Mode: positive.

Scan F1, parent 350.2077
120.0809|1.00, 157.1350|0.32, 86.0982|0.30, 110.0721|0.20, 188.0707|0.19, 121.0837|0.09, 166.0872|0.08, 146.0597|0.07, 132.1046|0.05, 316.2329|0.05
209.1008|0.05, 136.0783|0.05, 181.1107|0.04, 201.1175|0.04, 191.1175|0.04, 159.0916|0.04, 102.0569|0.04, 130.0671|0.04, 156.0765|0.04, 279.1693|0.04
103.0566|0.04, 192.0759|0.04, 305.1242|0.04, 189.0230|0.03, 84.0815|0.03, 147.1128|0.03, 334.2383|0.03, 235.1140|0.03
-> [M+H]+ of C18H27N3O4; a weak lead is Ala-Leu-Phe, CC(C)CC(NC(=O)C(C)N)C(=O)NC(Cc1ccccc1)C(=O)O or something close to it. Retention 227 s.
Assigned peaks: m/z 188.0707 C11H10NO2+ | m/z 166.0872 C9H12NO2+ | m/z 159.0916 C10H11N2+ | m/z 157.1350 C8H17N2O+ | m/z 146.0597 C9H8NO+ | m/z 110.0721 C5H8N3+
Ranked candidates for C18H27N3O4 [M+H]+: Ala-Leu-Phe, CC(C)CC(NC(=O)C(C)N)C(=O)NC(Cc1ccccc1)C(=O)O 0.06 | Ala-Ile-Phe, CCC(C)C(NC(=O)C(C)N)C(=O)NC(Cc1ccccc1)C(=O)O 0.05 | Ala-Phe-Leu, CC(C)CC(NC(=O)C(Cc1ccccc1)NC(=O)C(C)N)C(=O)O 0.05 | Leu-Ala-Phe, CC(C)CC(N)C(=O)NC(C)C(=O)NC(Cc1ccccc1)C(=O)O 0.04 | not listed 0.80

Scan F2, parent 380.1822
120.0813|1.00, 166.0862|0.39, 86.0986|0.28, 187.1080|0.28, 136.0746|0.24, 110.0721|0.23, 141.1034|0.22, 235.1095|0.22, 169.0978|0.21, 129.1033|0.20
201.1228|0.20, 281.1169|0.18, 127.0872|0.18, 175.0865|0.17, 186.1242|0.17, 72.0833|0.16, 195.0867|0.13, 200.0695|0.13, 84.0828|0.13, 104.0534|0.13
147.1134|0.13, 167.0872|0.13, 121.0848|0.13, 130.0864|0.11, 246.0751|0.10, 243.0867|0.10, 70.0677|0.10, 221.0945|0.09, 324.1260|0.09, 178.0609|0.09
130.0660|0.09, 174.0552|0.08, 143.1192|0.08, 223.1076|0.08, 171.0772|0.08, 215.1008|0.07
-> Ion C18H26N3O6+, likely [M+H]+ of C18H25N3O6; structure open. Retention 201 s.
Assigned peaks: m/z 281.1169 C16H15N3O2+• | m/z 243.0867 C11H15O6+ | m/z 235.1095 C12H15N2O3+ | m/z 223.1076 C11H15N2O3+ | m/z 200.0695 C9H12O5+• | m/z 195.0867 C7H15O6+ | m/z 187.1080 C8H15N2O3+ | m/z 186.1242 C8H16N3O2+ | m/z 178.0609 C8H8N3O2+ | m/z 175.0865 C10H11N2O+ | m/z 174.0552 C10H8NO2+ | m/z 171.0772 C7H11N2O3+ | m/z 169.0978 C8H13N2O2+ | m/z 166.0862 C9H12NO2+ | m/z 147.1134 C6H15N2O2+ | m/z 143.1192 C7H15N2O+ | m/z 141.1034 C7H13N2O+ | m/z 130.0864 C6H12NO2+ | m/z 130.0660 C9H8N+ | m/z 129.1033 C6H13N2O+ | m/z 127.0872 C6H11N2O+ | m/z 110.0721 C5H8N3+
Ranked candidates for C18H25N3O6 [M+H]+: Val-Asp-Phe, CC(C)C(N)C(=O)NC(CC(=O)O)C(=O)NC(Cc1ccccc1)C(=O)O 0.18 | not listed 0.82

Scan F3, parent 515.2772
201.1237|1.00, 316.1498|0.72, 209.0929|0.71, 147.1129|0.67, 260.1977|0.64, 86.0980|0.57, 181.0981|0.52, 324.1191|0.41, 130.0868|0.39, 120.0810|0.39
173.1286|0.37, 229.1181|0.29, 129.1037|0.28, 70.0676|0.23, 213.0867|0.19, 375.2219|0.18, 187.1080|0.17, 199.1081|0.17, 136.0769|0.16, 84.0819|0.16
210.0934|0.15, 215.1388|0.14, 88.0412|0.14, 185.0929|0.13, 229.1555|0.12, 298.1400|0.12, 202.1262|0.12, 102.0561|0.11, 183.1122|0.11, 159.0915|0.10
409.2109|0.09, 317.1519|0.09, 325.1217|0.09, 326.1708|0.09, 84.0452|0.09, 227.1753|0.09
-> Low-mass fragments fit 147.1129 C6H15N2O2+, 136.0769 C8H10NO+, 130.0868 C6H12NO2+, 84.0452 C4H6NO+. Often a marker: 136.0769 (tyrosine immonium); isomers are possible. Retention 225 s.

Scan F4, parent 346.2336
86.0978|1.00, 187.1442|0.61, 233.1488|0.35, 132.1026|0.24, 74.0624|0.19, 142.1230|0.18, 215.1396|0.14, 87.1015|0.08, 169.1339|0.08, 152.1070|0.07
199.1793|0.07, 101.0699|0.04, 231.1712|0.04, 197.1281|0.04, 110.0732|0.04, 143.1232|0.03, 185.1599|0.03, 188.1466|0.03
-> Ion formula C16H32N3O5+; adduct and structure open. A better scan would help confirm this. Retention 211 s.

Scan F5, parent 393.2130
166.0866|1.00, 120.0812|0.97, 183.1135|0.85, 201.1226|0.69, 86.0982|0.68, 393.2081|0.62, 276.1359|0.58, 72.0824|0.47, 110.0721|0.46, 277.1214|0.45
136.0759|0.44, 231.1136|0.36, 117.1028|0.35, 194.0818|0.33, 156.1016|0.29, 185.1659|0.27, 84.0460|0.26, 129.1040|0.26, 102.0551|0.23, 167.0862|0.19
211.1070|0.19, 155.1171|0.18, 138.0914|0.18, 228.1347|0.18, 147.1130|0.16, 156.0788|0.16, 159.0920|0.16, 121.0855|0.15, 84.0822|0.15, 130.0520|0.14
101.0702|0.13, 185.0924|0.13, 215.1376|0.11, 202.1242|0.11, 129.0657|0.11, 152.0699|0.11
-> Low-mass fragments fit 159.0920 C10H11N2+, 147.1130 C6H15N2O2+, 129.0657 C5H9N2O2+, 117.1028 C5H13N2O+, 102.0551 C4H8NO2+. Often a marker: 159.0920 (tryptophan immonium); isomers are possible. Retention 199 s.

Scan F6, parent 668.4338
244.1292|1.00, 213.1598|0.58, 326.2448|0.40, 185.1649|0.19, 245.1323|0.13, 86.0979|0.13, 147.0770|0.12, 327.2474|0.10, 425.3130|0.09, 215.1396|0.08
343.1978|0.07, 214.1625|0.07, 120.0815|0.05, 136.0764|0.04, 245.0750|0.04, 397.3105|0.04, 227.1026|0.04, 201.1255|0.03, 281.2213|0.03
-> Ion C32H58N7O8+, likely [M+H]+ of C32H57N7O8; structure open. Retention 224 s.
Assigned peaks: m/z 326.2448 C17H32N3O3+ | m/z 215.1396 C10H19N2O3+ | m/z 213.1598 C11H21N2O2+ | m/z 185.1649 C10H21N2O+ | m/z 147.0770 C5H11N2O3+ | m/z 136.0764 C8H10NO+

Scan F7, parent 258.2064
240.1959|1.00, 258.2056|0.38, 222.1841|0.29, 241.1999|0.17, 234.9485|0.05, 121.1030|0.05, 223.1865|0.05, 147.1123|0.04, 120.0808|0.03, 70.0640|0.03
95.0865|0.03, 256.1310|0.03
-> Ion C14H28NO3+, likely [M+H]+ of C14H27NO3; structure open. A better scan would help confirm this. Retention 206 s.
Assigned peaks: m/z 258.2056 precursor | m/z 240.1959 C14H26NO2+
Ranked candidates for C14H27NO3 [M+H]+: CC1NC(CCCCCCCC(=O)O)CCC1O 0.11 | not listed 0.89

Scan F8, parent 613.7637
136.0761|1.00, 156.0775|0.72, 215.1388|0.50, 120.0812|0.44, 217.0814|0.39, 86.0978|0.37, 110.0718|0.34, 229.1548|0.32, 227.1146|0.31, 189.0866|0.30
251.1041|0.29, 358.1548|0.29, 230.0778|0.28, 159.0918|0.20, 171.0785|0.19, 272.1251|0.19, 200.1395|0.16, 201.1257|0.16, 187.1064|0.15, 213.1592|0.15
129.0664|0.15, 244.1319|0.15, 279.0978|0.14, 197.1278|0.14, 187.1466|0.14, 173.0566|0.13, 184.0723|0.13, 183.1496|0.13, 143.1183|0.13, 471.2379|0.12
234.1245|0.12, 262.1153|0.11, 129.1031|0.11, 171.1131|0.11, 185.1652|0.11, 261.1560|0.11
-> Low-mass fragments fit 173.0566 C6H9N2O4+, 159.0918 C10H11N2+, 156.0775 C6H10N3O2+, 143.1183 C7H15N2O+, 136.0761 C8H10NO+, 129.1031 C6H13N2O+, 129.0664 C5H9N2O2+, 110.0718 C5H8N3+. Often a marker: 159.0918 (tryptophan immonium), 136.0761 (tyrosine immonium), 110.0718 (histidine immonium); isomers are possible. Retention 233 s.

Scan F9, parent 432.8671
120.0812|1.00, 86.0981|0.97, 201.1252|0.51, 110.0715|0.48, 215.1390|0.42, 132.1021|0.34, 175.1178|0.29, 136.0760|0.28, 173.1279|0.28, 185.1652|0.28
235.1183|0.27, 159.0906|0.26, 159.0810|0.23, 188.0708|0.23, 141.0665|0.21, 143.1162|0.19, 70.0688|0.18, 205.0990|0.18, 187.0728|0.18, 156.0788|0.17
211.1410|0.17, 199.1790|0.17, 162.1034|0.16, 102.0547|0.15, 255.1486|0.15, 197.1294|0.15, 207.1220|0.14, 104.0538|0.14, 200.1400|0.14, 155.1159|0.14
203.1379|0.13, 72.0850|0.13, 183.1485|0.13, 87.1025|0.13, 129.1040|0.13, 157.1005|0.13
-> Low-mass fragments fit 162.1034 C9H12N3+, 141.0665 C6H9N2O2+, 136.0760 C8H10NO+, 110.0715 C5H8N3+, 102.0547 C4H8NO2+. Often a marker: 136.0760 (tyrosine immonium), 110.0715 (histidine immonium); isomers are possible. Retention 217 s.

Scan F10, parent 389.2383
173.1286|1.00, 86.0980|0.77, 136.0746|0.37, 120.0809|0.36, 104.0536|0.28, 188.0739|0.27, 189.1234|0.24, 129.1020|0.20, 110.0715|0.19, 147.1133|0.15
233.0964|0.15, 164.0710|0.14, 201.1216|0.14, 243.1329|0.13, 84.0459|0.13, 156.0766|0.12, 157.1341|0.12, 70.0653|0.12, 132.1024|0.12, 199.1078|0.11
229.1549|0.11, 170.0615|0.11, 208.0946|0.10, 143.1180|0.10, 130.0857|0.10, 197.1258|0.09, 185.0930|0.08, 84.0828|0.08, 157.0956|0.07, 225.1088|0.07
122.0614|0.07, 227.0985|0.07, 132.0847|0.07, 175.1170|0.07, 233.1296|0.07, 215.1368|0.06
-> Tentative composition C17H33N4O6+. Retention 204 s.
Assigned peaks: m/z 229.1549 C11H21N2O3+ | m/z 225.1088 C7H17N2O6+ | m/z 199.1078 C9H15N2O3+ | m/z 197.1258 C5H17N4O4+ | m/z 189.1234 C8H17N2O3+ | m/z 185.0930 C8H13N2O3+ | m/z 173.1286 C8H17N2O2+ | m/z 170.0615 C11H8NO+ | m/z 164.0710 C9H10NO2+ | m/z 157.1341 C8H17N2O+ | m/z 156.0766 C6H10N3O2+ | m/z 147.1133 C6H15N2O2+ | m/z 143.1180 C7H15N2O+ | m/z 136.0746 C6H8N4+• | m/z 132.1024 C6H14NO2+ | m/z 129.1020 C6H13N2O+ | m/z 122.0614 C7H8NO+ | m/z 110.0715 C5H8N3+ | m/z 70.0653 C4H8N+

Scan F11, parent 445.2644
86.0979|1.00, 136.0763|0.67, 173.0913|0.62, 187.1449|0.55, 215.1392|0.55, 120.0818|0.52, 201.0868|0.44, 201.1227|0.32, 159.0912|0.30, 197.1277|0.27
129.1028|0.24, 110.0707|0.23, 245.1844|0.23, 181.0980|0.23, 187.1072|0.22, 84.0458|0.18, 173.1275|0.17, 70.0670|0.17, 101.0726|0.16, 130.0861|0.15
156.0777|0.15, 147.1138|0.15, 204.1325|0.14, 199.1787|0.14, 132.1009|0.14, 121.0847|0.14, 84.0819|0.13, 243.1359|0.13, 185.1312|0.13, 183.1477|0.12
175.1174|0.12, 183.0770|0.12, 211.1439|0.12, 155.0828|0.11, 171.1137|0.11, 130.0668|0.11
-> Tentative composition C20H37N4O7+. A better scan would help confirm this. Retention 217 s.

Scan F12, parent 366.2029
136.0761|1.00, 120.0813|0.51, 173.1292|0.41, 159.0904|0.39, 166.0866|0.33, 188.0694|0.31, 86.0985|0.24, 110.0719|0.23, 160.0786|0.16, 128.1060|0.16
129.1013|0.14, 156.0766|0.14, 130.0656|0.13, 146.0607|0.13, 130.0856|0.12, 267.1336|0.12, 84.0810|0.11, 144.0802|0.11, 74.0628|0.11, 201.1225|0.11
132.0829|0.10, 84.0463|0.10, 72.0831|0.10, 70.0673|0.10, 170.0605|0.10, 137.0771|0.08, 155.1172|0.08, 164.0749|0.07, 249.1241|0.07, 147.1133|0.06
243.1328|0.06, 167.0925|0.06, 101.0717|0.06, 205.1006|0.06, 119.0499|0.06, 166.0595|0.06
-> Ion C18H28N3O5+, likely [M+H]+ of C18H27N3O5; structure open. A better scan would help confirm this. Retention 203 s.
Assigned peaks: m/z 249.1241 C13H17N2O3+ | m/z 173.1292 C8H17N2O2+ | m/z 170.0605 C11H8NO+ | m/z 166.0866 C9H12NO2+ | m/z 156.0766 C6H10N3O2+ | m/z 147.1133 C6H15N2O2+ | m/z 146.0607 C9H8NO+ | m/z 136.0761 C8H10NO+ | m/z 130.0656 C9H8N+ | m/z 119.0499 C8H7O+ | m/z 110.0719 C5H8N3+ | m/z 101.0717 C4H9N2O+ | m/z 84.0810 C5H10N+
Ranked candidates for C18H27N3O5 [M+H]+: Val-Thr-Phe, CC(C)C(N)C(=O)NC(C(=O)NC(Cc1ccccc1)C(=O)O)C(C)O 0.09 | Thr-Val-Phe, CC(C)C(NC(=O)C(N)C(C)O)C(=O)NC(Cc1ccccc1)C(=O)O 0.06 | not listed 0.85

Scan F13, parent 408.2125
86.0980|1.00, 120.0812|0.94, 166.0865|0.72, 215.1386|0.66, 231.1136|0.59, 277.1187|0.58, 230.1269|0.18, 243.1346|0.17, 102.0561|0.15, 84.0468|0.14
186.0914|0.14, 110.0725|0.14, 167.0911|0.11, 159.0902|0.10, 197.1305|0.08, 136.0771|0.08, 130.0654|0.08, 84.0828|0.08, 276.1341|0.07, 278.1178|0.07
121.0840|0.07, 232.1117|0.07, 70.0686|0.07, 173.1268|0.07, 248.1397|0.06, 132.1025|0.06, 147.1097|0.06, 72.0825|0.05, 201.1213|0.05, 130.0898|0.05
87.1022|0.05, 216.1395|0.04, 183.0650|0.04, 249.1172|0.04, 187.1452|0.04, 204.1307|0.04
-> Ion formula C20H30N3O6+; adduct and structure open. Retention 218 s.
Assigned peaks: m/z 278.1178 C18H16NO2+ | m/z 277.1187 C14H17N2O4+ | m/z 248.1397 C13H18N3O2+ | m/z 243.1346 C11H19N2O4+ | m/z 231.1136 C13H15N2O2+ | m/z 187.1452 C9H19N2O2+ | m/z 186.0914 C12H12NO+ | m/z 183.0650 C9H11O4+ | m/z 166.0865 C9H12NO2+ | m/z 136.0771 C8H10NO+ | m/z 132.1025 C6H14NO2+ | m/z 130.0654 C9H8N+ | m/z 110.0725 C5H8N3+ | m/z 102.0561 C4H8NO2+

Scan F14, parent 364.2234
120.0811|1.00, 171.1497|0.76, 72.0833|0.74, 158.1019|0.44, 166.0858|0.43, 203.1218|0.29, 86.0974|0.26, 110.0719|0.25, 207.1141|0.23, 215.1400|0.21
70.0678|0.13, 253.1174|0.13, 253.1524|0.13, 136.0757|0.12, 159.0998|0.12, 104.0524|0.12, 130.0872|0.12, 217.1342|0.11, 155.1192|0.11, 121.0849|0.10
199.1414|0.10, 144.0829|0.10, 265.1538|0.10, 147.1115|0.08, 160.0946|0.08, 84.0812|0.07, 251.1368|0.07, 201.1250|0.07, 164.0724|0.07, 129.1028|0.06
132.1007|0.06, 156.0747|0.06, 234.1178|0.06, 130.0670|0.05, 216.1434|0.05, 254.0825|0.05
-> Ion C19H30N3O4+, likely [M+H]+ of C19H29N3O4; structure open. Retention 214 s.
Assigned peaks: m/z 217.1342 C13H17N2O+ | m/z 215.1400 C10H19N2O3+ | m/z 207.1141 C11H15N2O2+ | m/z 201.1250 C9H17N2O3+ | m/z 171.1497 C9H19N2O+ | m/z 155.1192 C8H15N2O+ | m/z 136.0757 C8H10NO+ | m/z 130.0872 C6H12NO2+ | m/z 129.1028 C6H13N2O+ | m/z 110.0719 C5H8N3+ | m/z 86.0974 C5H12N+ | m/z 84.0812 C5H10N+

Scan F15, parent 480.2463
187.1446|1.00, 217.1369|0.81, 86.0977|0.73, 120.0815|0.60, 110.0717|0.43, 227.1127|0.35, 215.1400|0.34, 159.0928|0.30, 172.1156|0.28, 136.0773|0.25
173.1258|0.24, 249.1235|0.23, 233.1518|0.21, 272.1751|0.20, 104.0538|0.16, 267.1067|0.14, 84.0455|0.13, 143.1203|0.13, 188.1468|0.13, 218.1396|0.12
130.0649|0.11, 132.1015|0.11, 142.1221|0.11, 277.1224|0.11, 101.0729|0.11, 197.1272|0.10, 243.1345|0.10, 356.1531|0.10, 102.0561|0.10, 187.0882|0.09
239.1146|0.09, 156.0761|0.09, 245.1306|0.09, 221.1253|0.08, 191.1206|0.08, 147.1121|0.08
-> Low-mass fragments fit 159.0928 C10H11N2+, 110.0717 C5H8N3+. Often a marker: 159.0928 (tryptophan immonium), 110.0717 (histidine immonium); isomers are possible. Retention 233 s.

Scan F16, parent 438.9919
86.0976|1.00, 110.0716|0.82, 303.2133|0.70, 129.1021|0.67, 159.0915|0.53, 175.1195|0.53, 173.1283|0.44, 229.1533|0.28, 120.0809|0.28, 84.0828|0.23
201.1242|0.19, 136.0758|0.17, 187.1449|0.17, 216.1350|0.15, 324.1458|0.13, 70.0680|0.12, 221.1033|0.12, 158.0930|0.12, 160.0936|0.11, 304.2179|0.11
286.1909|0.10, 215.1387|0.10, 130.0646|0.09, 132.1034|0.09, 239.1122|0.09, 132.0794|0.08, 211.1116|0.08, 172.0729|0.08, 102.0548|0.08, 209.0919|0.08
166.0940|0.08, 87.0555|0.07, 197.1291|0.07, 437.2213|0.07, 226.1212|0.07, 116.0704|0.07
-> Low-mass fragments fit 158.0930 C6H12N3O2+, 110.0716 C5H8N3+, 102.0548 C4H8NO2+, 87.0555 C3H7N2O+. Often a marker: 110.0716 (histidine immonium); isomers are possible. Retention 220 s.

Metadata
Source: Mus musculus
Acquired on: maXis
Preparation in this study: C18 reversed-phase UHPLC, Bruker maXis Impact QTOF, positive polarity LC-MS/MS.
Study design: Untargeted LC-MS/MS metabolomics of mouse samples from a study of type I and type II natural killer T cells in non-alcoholic steatohepatitis.
Sample: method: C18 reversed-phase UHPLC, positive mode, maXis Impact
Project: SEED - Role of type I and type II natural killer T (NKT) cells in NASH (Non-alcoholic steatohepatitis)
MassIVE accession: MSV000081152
